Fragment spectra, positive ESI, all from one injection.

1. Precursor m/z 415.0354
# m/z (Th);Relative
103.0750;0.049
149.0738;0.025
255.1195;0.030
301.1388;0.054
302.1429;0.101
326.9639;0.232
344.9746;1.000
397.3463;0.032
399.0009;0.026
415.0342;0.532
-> Reads as inorganic or metal-containing ion. Retention 1750 s.

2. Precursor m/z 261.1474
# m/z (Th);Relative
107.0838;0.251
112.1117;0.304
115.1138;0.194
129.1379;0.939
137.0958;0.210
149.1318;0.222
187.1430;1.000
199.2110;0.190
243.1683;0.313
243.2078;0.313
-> Tentative composition C16H21O3+. Another ion of the same compound would help confirm this. Retention 1679 s.

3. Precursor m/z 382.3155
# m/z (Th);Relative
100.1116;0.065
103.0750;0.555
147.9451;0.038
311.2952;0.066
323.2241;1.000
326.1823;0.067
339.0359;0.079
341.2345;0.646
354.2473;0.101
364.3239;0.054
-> Low-mass fragments fit 103.0750 C5H11O2+, 100.1116 C6H14N+. Formula: undetermined. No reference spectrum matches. Retention 1641 s.

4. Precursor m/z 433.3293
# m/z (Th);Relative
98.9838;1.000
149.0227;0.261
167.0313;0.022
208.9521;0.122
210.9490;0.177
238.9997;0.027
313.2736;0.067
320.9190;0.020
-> Tentative composition C27H45O4+. This scan alone may not settle the call. Much of the strong signal is not assigned to this ion. Retention 2020 s.

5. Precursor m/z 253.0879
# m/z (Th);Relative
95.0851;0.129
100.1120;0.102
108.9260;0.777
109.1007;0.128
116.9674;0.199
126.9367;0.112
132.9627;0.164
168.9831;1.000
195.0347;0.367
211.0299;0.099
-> Low-mass fragments fit 109.1007 C8H13+, 95.0851 C7H11+. Formula: undetermined. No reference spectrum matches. Retention 1688 s.

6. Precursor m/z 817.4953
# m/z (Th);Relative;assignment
120.9659;0.053;
184.0725;0.215;C9H12O4+•
195.0020;0.122;C3H9NaO6P+
313.2726;0.213;C19H37O3+
385.2725;0.109;C25H37O3+
407.2541;0.040;
415.2210;0.107;
433.2311;1.000;C19H39NaO7P+
487.2198;0.051;C25H37NaO6P+
505.2303;0.130;C25H39NaO7P+
-> Tentative composition C44H75NaO10P+. Retention 2045 s.

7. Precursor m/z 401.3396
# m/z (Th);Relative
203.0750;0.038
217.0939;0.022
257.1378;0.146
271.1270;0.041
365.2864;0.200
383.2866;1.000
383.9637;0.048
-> Ion formula C27H45O2+; adduct and structure open. This scan alone may not settle the call. Much of the strong signal is not assigned to this ion. Retention 1627 s.

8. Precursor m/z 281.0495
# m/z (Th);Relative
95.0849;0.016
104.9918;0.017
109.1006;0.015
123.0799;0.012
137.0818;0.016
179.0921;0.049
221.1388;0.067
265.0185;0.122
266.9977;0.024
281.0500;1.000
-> Formula: undetermined. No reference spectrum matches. Retention 1813 s.

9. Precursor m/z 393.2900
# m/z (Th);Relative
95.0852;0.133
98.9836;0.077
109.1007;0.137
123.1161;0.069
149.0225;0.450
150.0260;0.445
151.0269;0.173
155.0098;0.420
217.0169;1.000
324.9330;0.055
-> Low-mass fragments fit 123.1161 C9H15+, 109.1007 C8H13+, 95.0852 C7H11+. Formula: undetermined. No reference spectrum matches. Retention 1666 s.

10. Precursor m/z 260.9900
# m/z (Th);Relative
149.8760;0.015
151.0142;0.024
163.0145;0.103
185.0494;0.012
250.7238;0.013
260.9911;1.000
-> Mass differences fit H3PO4 to 163.0145. Candidate ion formulas, none certain: C5H11O8P2+ (score 0.16, explains 58%). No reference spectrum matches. Retention 1845 s.

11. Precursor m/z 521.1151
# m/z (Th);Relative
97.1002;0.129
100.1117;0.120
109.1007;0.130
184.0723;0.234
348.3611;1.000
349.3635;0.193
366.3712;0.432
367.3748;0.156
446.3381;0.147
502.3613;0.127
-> Low-mass fragments fit 109.1007 C8H13+, 100.1117 C6H14N+, 97.1002 C7H13+. Formula: undetermined. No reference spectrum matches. Retention 1776 s.

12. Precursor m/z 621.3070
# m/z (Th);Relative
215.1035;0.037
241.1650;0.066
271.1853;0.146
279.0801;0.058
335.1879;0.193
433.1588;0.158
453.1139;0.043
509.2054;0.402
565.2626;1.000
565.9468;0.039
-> Ion formula C33H51O7P2+; adduct and structure open. This scan alone may not settle the call. Retention 1816 s.

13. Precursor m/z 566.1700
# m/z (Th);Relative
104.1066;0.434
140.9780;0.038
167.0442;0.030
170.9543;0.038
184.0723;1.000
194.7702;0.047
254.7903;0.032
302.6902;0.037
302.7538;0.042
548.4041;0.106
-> Low-mass fragments fit 104.1066 C5H14NO+. Possible markers: 104.1066 (choline). Candidate ion formulas, none certain: C30H27F3N3O3S+ (score 0.43, explains 67%). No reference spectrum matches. Retention 1764 s.

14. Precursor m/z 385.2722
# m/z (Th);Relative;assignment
91.0539;1.000;C7H7+
93.0695;0.833;C7H9+
95.0852;0.597;C7H11+
105.0695;0.803;C8H9+
117.0694;0.498;C9H9+
119.0849;0.729;C9H11+
131.0848;0.713;C10H11+
133.1006;0.388;C10H13+
145.1007;0.398;C11H13+
324.3244;0.827;
-> Tentative composition C25H37O3+. Retention 1703 s.

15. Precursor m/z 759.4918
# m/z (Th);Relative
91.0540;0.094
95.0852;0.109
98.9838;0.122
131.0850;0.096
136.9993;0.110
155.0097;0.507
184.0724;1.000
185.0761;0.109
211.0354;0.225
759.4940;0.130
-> Low-mass fragments fit 131.0850 C10H11+, 95.0852 C7H11+, 91.0540 C7H7+. Formula: undetermined. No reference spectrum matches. Retention 2036 s.

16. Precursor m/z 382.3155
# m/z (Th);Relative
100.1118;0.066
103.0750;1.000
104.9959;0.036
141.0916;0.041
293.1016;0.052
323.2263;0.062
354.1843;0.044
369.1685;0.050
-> Low-mass fragments fit 103.0750 C5H11O2+, 100.1118 C6H14N+. Formula: undetermined. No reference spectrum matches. Retention 1728 s.

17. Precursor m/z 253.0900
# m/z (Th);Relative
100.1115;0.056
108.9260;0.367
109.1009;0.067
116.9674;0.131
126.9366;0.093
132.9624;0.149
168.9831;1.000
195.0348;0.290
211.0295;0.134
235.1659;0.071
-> Low-mass fragments fit 109.1009 C8H13+. Formula: undetermined. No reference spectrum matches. Retention 1949 s.

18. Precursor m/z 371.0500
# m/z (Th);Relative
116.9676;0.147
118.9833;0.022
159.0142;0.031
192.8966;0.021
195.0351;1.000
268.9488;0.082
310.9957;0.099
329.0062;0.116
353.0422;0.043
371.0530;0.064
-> Candidate ion formulas, none certain: C15H16FN2O4S2+ (score 0.36, explains 92%). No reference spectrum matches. Retention 2004 s.

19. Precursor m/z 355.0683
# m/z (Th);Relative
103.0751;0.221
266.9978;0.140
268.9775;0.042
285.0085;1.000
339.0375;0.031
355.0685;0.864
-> Reads as siloxane background ion. Retention 1939 s.

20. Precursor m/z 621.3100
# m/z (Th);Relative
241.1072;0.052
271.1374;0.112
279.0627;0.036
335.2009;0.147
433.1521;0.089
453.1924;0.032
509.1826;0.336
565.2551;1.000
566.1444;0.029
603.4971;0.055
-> Ion formula C33H51O7P2+; adduct and structure open. This scan alone may not settle the call. Much of the strong signal is not assigned to this ion. Retention 1961 s.

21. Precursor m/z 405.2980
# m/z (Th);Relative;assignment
124.0441;0.037;
135.1154;0.049;C10H15+
149.0225;1.000;C8H5O3+
243.1084;0.044;
252.2915;0.041;
269.8141;0.036;
-> Tentative composition C25H41O4+. Retention 1811 s.
Candidates for C25H40O4 [M+H]+, with the chance of each: 0.09 2-(3-methylhexadecan-4-yloxycarbonyl)benzoic acid, CCCCCCCCCCCCC(OC(=O)c1ccccc1C(=O)O)C(C)CC; 0.03 2-O-(2-ethylhexyl) 1-O-nonyl benzene-1,2-dicarboxylate, CCCCCCCCCOC(=O)c1ccccc1C(=O)OCC(CC)CCCC; 0.03 2-O-(6-methylheptyl) 1-O-nonyl benzene-1,2-dicarboxylate, CCCCCCCCCOC(=O)c1ccccc1C(=O)OCCCCCC(C)C; 0.03 2-(3,14-dimethylpentadecan-4-yloxycarbonyl)benzoic acid, CCC(C)C(CCCCCCCCCC(C)C)OC(=O)c1ccccc1C(=O)O; 0.82 none of these

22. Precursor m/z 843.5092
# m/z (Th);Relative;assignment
120.9656;0.430;
184.0723;0.193;C9H12O4+•
195.0018;0.136;C3H9NaO6P+
339.2879;0.840;C21H39O3+
361.2702;0.093;C21H38NaO3+
385.2720;0.502;C25H37O3+
407.2536;0.643;
459.2460;1.000;C21H41NaO7P+
487.2188;0.092;C25H37NaO6P+
505.2299;0.875;C25H39NaO7P+
-> C46H77NaO10P+; most likely C46H77O10P as [M+Na]+. No structure assigned. Retention 2050 s.

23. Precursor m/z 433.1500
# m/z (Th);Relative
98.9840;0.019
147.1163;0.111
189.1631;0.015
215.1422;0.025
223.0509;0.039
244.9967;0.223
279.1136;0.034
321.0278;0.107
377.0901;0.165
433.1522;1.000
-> Low-mass fragments fit 147.1163 C11H15+. Formula: undetermined. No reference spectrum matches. Retention 1844 s.

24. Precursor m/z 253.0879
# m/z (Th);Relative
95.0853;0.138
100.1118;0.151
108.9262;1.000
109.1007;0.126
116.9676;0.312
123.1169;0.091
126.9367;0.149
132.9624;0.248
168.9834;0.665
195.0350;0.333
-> Low-mass fragments fit 123.1169 C9H15+, 109.1007 C8H13+, 95.0853 C7H11+. Formula: undetermined. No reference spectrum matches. Retention 1872 s.

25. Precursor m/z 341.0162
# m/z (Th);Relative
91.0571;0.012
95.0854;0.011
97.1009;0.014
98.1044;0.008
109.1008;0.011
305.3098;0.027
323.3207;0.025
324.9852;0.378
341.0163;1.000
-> Candidate ion formulas, none certain: C10H15O9P2+ (score 0.26, explains 57%). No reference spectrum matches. Retention 1926 s.

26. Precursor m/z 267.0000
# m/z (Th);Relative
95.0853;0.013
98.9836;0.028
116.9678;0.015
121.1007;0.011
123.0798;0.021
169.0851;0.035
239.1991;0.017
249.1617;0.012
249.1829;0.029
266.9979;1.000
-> Formula: undetermined. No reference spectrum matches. Retention 1945 s.

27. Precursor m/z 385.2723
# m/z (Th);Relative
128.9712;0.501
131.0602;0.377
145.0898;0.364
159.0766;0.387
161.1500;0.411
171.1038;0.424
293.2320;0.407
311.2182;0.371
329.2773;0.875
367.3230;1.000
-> Ion formula C25H37O3+; adduct and structure open. This scan alone may not settle the call. Much of the strong signal is not assigned to this ion. Retention 1990 s.

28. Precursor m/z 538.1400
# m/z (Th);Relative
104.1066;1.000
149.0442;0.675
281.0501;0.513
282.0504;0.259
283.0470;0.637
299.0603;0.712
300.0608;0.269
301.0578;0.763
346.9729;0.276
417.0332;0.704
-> Low-mass fragments fit 104.1066 C5H14NO+. Possible markers: 104.1066 (choline). Formula: undetermined. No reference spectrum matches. Retention 1896 s.

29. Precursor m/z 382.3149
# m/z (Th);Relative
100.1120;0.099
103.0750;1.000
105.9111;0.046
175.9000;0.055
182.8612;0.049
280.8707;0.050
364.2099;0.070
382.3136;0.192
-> Low-mass fragments fit 103.0750 C5H11O2+, 100.1120 C6H14N+. Formula: undetermined. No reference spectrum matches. Retention 1898 s.

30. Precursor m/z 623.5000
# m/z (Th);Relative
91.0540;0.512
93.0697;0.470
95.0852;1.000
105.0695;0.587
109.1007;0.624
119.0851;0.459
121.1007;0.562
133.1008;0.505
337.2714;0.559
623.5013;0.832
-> Low-mass fragments fit 133.1008 C10H13+, 121.1007 C9H13+, 119.0851 C9H11+, 109.1007 C8H13+, 105.0695 C8H9+, 95.0852 C7H11+, 93.0697 C7H9+, 91.0540 C7H7+. Possible markers: 91.0540 (benzyl or tropylium). Formula: undetermined. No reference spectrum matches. Retention 2007 s.

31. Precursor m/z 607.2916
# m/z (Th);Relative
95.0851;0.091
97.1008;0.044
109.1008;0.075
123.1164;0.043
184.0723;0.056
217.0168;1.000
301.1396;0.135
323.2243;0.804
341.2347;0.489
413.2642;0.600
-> Low-mass fragments fit 109.1008 C8H13+, 95.0851 C7H11+. Formula: undetermined. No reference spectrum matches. Retention 1670 s.

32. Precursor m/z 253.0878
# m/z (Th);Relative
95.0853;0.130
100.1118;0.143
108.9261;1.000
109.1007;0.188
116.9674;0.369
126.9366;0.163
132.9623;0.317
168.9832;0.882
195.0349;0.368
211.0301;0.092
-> Low-mass fragments fit 109.1007 C8H13+, 95.0853 C7H11+. Formula: undetermined. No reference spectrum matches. Retention 2013 s.

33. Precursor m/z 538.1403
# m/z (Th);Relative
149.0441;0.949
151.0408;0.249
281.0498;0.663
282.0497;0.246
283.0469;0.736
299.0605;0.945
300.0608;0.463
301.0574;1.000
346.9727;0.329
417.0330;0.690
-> Formula: undetermined. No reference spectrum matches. Retention 1766 s.

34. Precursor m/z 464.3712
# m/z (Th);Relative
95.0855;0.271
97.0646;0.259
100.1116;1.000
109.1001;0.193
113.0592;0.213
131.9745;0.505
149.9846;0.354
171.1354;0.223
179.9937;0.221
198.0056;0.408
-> Tentative composition C28H50NO4+. This scan alone may not settle the call. Retention 1668 s.

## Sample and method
Organism or sample type: Mus musculus
Acquired on: LTQ Orbitrap Velos
Study design: Mouse lungs were collected after infection with wild-type H7N9 influenza virus, mutant H7N9 viruses or mock inoculum. Lipidomics was measured at 1, 2, 4 and 7 days post infection to follow the host lipid response over time.
Time: 4 days
Method: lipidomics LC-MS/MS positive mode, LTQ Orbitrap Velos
Material: lung
Study: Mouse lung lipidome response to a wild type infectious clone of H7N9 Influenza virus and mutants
